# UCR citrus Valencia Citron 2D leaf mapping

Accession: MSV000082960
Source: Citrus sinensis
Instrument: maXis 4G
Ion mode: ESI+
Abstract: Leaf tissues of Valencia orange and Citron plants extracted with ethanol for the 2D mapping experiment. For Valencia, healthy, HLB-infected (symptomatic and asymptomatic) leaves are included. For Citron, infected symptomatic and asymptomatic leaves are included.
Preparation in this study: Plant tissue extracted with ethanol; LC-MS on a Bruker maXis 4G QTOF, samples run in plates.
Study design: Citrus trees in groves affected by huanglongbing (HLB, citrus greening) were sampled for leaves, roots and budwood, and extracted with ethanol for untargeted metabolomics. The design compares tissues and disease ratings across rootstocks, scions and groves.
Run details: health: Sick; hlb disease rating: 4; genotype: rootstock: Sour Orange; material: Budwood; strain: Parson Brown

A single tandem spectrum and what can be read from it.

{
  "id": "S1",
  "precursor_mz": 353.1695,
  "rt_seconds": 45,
  "ms2": {"86.1009": 3, "127.0368": 3, "145.0560": 4, "148.0761": [11, "C9H10NO+"], "159.0659": [3, "C7H11O4+"], "160.0742": [35, "C10H10NO+"], "191.1204": 4, "192.9021": 3, "194.9108": 3, "310.0780": 4, "310.1323": 16, "322.1306": [9, "C16H20NO6+ (loss of CH5N)"], "323.1178": 3, "353.1705": [100, "C17H25N2O6+ (precursor)"]}
}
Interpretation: [M+H]+ of C17H24N2O6; a weak lead is CNCCc1c[nH]c2ccc(OC3OC(CO)C(O)C(O)C3O)cc12 or something close to it. A better scan would help confirm this.
Chance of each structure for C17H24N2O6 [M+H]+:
- CNCCc1c[nH]c2ccc(OC3OC(CO)C(O)C(O)C3O)cc12 0.58
- CNCCc1c[nH]c2cc(OC3OC(CO)C(O)C(O)C3O)ccc12 (in silico) 0.03
- other 0.39
